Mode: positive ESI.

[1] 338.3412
57.0705 100 C4H9+
97.1003 86 C7H13+
69.0699 77 C5H9+
83.0848 72 C6H11+
111.1157 65
71.0860 57 C5H11+
100.0760 50 C5H10NO+
85.1000 47
55.0540 39 C4H7+
125.0936 38
128.1070 37 C7H14NO+
303.3009 36
58.0730 35
135.1169 30 C10H15+
338.3420 29 precursor
95.0848 24 C7H11+
111.0787 24
149.1307 21
81.0697 20 C6H9+
72.0885 18
123.1156 18
107.0877 17
Call: Ion C22H44NO+, likely [M+H]+ of C22H43NO; structure open. Confidence 0.88. Retention 529 s.

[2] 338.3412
55.0546 100 C4H7+
69.0693 62 C5H9+
57.0704 61 C4H9+
55.0182 51 C3H3O+
68.0488 34 C4H6N+
57.0337 32 C3H5O+
67.0540 27 C5H7+
72.0465 19
79.0545 16 C6H7+
83.0474 9
81.0701 9 C6H9+
93.0676 8
169.1001 6
Call: A weak lead: FA 22:1 amide, C22H43NO, [M+H]+. Confidence 0.57. Retention 531 s.

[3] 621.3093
621.3109 100 precursor
509.1852 80 C25H35O7P2+
565.2460 68 C29H43O7P2+ (loss of C4H8)
335.1765 48 C19H28O3P+
566.2483 26
510.1870 24
279.1137 22 C15H20O3P+
350.2286 20
223.0519 19 C11H12O3P+
606.5074 18
271.2066 13 C19H27O+
97.1007 12 C7H13+
453.1256 12
71.0865 11
567.2551 10
215.1410 9
336.1754 9
588.4944 9
243.1722 7
225.0658 6
213.1593 6
241.0605 6
Call: Ion C33H51O7P2+, likely [M+H]+ of C33H50O7P2; structure open. A better scan would help confirm this. Confidence 0.85. Retention 532 s.
Chance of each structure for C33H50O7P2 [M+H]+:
10% CC(C)(C)c1ccc(OP2OCC3(CO2)COP(=O)(Oc2ccc(C(C)(C)C)cc2C(C)(C)C)OC3)c(C(C)(C)C)c1
3% CC(C)(C)c1ccc(OP2(=O)CC3(CO2)COP(=O)(Oc2ccc(C(C)(C)C)cc2C(C)(C)C)OC3)c(C(C)(C)C)c1 (in silico)
87% none of these

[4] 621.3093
223.0514 100 C11H12O3P+
57.0704 81 C4H9+
279.1123 45 C8H25O6P2+
433.1524 32 C19H31O7P2+
350.2315 32
280.1191 31
453.1215 29 C21H27O7P2+
509.1832 27 C25H35O7P2+
205.0409 24
241.0628 17 C11H14O4P+
193.0396 17 C3H15O5P2+
215.1423 16 C15H19O+
242.0651 15
105.0687 14
91.0539 13 C7H7+
321.0255 12
243.1743 12 C17H23O+
271.2029 11
83.0507 11
87.0435 11 C4H7O2+
298.1296 11
272.2079 10
Call: Ion C33H51O7P2+, likely [M+H]+ of C33H50O7P2; structure open. Confidence 0.90. Retention 532 s.
Chance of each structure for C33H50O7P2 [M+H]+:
30% CC(C)(C)c1ccc(OP2OCC3(CO2)COP(=O)(Oc2ccc(C(C)(C)C)cc2C(C)(C)C)OC3)c(C(C)(C)C)c1
70% none of these

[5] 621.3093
621.3069 100 precursor
509.1830 73 C25H35O7P2+
565.2459 35 C29H43O7P2+ (loss of C4H8)
566.2462 25
335.1778 22
606.5038 15
510.1823 15
271.2047 14 C19H27O+
279.1120 12 C8H25O6P2+
368.2410 11
58.0655 10
215.1399 10
350.2322 9
336.1761 8
187.0945 6
605.3251 6
193.0416 6
89.0611 6
299.1991 6
567.2626 5 C29H45O7P2+ (loss of C4H6)
185.1313 5 C14H17+
244.1772 4
Call: Ion C33H51O7P2+, likely [M+H]+ of C33H50O7P2; structure open. A better scan would help confirm this. Confidence 0.86. Retention 533 s.
Chance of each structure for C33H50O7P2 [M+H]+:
10% CC(C)(C)c1ccc(OP2OCC3(CO2)COP(=O)(Oc2ccc(C(C)(C)C)cc2C(C)(C)C)OC3)c(C(C)(C)C)c1
3% CC(C)(C)c1ccc(OP2(=O)CC3(CO2)COP(=O)(Oc2ccc(C(C)(C)C)cc2C(C)(C)C)OC3)c(C(C)(C)C)c1 (in silico)
87% none of these

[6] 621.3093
57.0704 100 C4H9+
223.0519 55 C11H12O3P+
279.1115 25 C8H25O6P2+
350.2305 23
271.2042 19 C19H27O+
453.1203 17 C21H27O7P2+
224.0527 16
397.0611 16 C17H19O7P2+
509.1809 14
433.1570 10
244.9961 10 C5H11O7P2+
211.0490 10
128.0605 9
510.1864 9
137.0600 8 C8H9O2+
69.0701 8 C5H9+
147.1162 8 C11H15+
143.0832 7
297.1250 7 C15H22O4P+
335.1756 7
170.1013 7
377.0884 6
Call: Ion C33H51O7P2+, likely [M+H]+ of C33H50O7P2; structure open. Confidence 0.89. Retention 533 s.
Chance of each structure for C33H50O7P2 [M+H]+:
30% CC(C)(C)c1ccc(OP2OCC3(CO2)COP(=O)(Oc2ccc(C(C)(C)C)cc2C(C)(C)C)OC3)c(C(C)(C)C)c1
70% none of these

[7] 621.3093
57.0698 100 C4H9+
143.0838 22
88.0757 22
58.0726 21
147.1173 17 C11H15+
83.0482 15 C5H7O+
132.0914 13
217.1605 13
428.3159 11
69.0701 11 C5H9+
241.0598 10
224.0544 9
223.0518 9 C11H12O3P+
131.0875 7
173.0134 6 C3H11O4P2+
397.0557 6
137.0608 5
340.3546 5
269.1939 5
226.0697 4
147.0222 4
Call: Ion C33H51O7P2+, likely [M+H]+ of C33H50O7P2; structure open. A better scan would help confirm this. Confidence 0.73. Retention 535 s.
Chance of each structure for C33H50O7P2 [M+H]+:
11% CC(C)(C)c1ccc(OP2OCC3(CO2)COP(=O)(Oc2ccc(C(C)(C)C)cc2C(C)(C)C)OC3)c(C(C)(C)C)c1
4% CC(C)(C)c1ccc(OP2OCC3(CO2)COP(Oc2ccc(C(C)(C)CO)cc2C(C)(C)C)OC3)c(C(C)(C)C)c1 (in silico)
85% none of these

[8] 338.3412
57.0695 100 C4H9+
114.0908 77 C6H12NO+
121.1000 73
321.3097 51
95.0837 50
72.0445 46 C3H6NO+
83.0850 44 C6H11+
111.1160 44 C8H15+
85.1007 40 C6H13+
247.2419 38
282.2759 35
93.0702 35 C7H9+
86.0605 33 C4H8NO+
81.0691 29 C6H9+
55.0548 29 C4H7+
157.1406 28
71.0866 25
128.1039 22
135.1157 19
338.3404 15 precursor
187.1460 11
322.3162 10
Call: Ion C22H44NO+, likely [M+H]+ of C22H43NO; structure open. Confidence 0.77. Retention 536 s.

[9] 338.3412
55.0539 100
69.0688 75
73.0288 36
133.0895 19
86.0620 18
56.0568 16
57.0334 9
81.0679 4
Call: Ion formula probably C22H44NO+. Retention 536 s.

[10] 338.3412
55.0544 100 C4H7+
57.0694 36 C4H9+
69.0693 30 C5H9+
77.0401 30
82.0643 25 C5H8N+
91.0537 14 C7H7+
109.0985 11
72.0824 9
83.0854 8 C6H11+
67.0525 7
133.0633 6
55.0177 5 C3H3O+
82.0844 3
Call: Ion C22H44NO+, likely [M+H]+ of C22H43NO; structure open. Likely class: Fatty Acyls. Confidence 0.94. Retention 537 s.

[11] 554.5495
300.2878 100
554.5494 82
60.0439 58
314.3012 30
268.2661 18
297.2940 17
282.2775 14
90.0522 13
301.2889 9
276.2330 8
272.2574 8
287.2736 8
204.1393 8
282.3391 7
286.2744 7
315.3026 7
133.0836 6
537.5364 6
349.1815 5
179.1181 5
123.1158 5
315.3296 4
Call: Ion formula probably C35H72NO3+. A better scan would help confirm this. Retention 539 s.

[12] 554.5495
60.0445 100 C2H6NO+
55.0542 22 C4H7+
282.2747 21
56.0499 20 C3H6N+
298.3129 18
299.3117 16
286.2705 13
57.0680 12
207.1095 12
312.3250 11 C20H42NO+
202.1032 10
107.0864 9 C8H11+
253.2689 9
71.0862 8 C5H11+
146.1038 7
225.1642 6
74.0589 5
518.5254 4
149.1304 4
488.5208 4
96.0886 4
97.0996 3
Call: Probably Cer 35:0;O2, C35H71NO3, as [M+H]+. Confidence 0.74. Retention 539 s.

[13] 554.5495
60.0442 100
57.0694 33 C4H9+
71.0864 29 C5H11+
109.1007 17 C8H13+
61.0435 16
69.0684 14
250.2522 14 C17H32N+
95.0860 12 C7H11+
72.0825 9
56.0485 8
81.0706 8 C6H9+
83.0891 7
82.0654 6
256.2668 4
67.0541 3
181.1037 3
Call: Ion formula probably C35H72NO3+. Confidence 0.63. Retention 540 s.

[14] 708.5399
109.1001 100 C8H13+
257.2274 49 C19H29+
292.2619 48 C19H34NO+
275.2546 45
94.0654 39 C6H8N+
113.0952 36 C7H13O+
350.3072 35
165.1517 34
261.2422 30 C15H33O3+
70.0655 30 C4H8N+
274.2522 29 C19H32N+
81.0683 29
111.1179 27
123.1155 26
57.0702 26 C4H9+
79.0529 25
205.1590 25 C14H21O+
162.1272 25 C11H16N+
60.0441 25 C2H6NO+
220.2118 20
150.1253 19
131.0829 19
Call: A weak lead: HexCer 35:4;O2, C41H73NO8, [M+H]+. A better scan would help confirm this. Confidence 0.53. Retention 542 s.

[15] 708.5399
81.0705 100 C6H9+
60.0438 82 C2H6NO+
67.0546 72 C5H7+
135.1170 47 C10H15+
82.0655 37 C5H8N+
93.0682 32
356.2955 28 C24H38NO+
274.2508 25
147.1174 23 C11H15+
131.0828 22
187.1358 20 C13H17N+•
95.0838 20
108.0871 19
372.1563 18
117.0685 18
230.2026 16 C17H26+•
200.1604 16
105.0677 16
112.0739 15
119.0848 15 C9H11+
123.1169 14 C9H15+
70.0640 12
Call: Ion formula probably C41H74NO8+. Confidence 0.54. Retention 542 s.

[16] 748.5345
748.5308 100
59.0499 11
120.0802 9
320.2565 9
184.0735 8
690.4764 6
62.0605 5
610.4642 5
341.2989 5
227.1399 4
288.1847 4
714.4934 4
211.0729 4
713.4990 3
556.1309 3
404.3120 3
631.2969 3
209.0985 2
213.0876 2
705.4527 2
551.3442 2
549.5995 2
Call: Precursor loses H2O + NH3 to 713.4990. By mass alone: 120.0802 C8H10N+, 62.0605 C2H8NO+, 59.0499 C3H7O+. Possible markers: 120.0802 (phenylalanine immonium). Formula: undetermined. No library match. Retention 542 s.

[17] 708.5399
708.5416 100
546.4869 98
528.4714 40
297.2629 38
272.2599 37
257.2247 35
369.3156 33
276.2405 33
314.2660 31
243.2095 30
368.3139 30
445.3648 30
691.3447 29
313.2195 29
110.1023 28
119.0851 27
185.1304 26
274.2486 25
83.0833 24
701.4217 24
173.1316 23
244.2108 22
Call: Ion formula probably C41H74NO8+. A better scan would help confirm this. Retention 543 s.

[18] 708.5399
55.0545 100 C4H7+
81.0698 65 C6H9+
257.2223 56
260.2344 49
60.0449 44
173.1333 43 C13H17+
79.0536 42 C6H7+
89.0611 41
261.2370 40
96.0792 40
95.0859 40 C7H11+
83.0826 38
82.0647 35
151.1361 34
69.0702 33 C5H9+
131.0833 31
217.1937 30
212.1505 29
93.0676 24
187.1457 22
206.1952 22
250.2514 20 C17H32N+
Call: Ion formula probably C41H74NO8+. Confidence 0.59. Retention 543 s.

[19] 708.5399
81.0691 100 C6H9+
57.0697 40 C4H9+
95.0858 32 C7H11+
144.0934 29 C11H12+•
260.2357 21 C18H30N+
121.0989 21
82.0641 19 C5H8N+
89.0588 19
97.1000 18
69.0681 17
67.0545 16 C5H7+
120.0802 14 C8H10N+
133.1016 13 C10H13+
85.0997 12
119.0846 11 C9H11+
121.0645 11 C8H9O+
283.2622 10 C18H35O2+
235.1304 9
261.2335 9
275.2350 9
157.1011 9 C12H13+
122.0960 8 C8H12N+
Call: A weak lead: HexCer 35:4;O2, C41H73NO8, [M+H]+. A better scan would help confirm this. Confidence 0.53. Retention 543 s.

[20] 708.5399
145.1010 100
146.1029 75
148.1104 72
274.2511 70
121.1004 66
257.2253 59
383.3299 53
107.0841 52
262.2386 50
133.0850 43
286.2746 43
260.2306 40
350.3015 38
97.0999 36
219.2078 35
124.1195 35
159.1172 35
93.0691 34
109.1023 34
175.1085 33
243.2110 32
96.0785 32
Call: Ion formula probably C41H74NO8+. Retention 543 s.

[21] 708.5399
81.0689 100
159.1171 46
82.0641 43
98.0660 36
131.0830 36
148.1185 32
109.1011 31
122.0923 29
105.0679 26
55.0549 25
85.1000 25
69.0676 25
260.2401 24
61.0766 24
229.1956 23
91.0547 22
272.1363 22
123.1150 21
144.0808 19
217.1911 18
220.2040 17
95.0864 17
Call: Ion formula probably C41H74NO8+. Retention 543 s.

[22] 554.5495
60.0440 100
55.0552 78
81.0696 56 C6H9+
398.2842 32
67.0536 25 C5H7+
93.0676 19
79.0529 19
69.0674 16
56.0484 12
370.3422 11
283.2786 10
130.1055 7
252.2720 7
221.1312 7
71.0506 6
401.6959 5
265.2684 5
Call: Ion formula probably C35H72NO3+. Confidence 0.54. Retention 545 s.

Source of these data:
Organism or sample type: Tunicata
MS platform: 6545 Q-TOF LC/MS
Preparation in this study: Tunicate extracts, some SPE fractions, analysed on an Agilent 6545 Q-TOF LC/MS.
Material: tunicate
Method: Agilent 6545 Q-TOF LC/MS
Project: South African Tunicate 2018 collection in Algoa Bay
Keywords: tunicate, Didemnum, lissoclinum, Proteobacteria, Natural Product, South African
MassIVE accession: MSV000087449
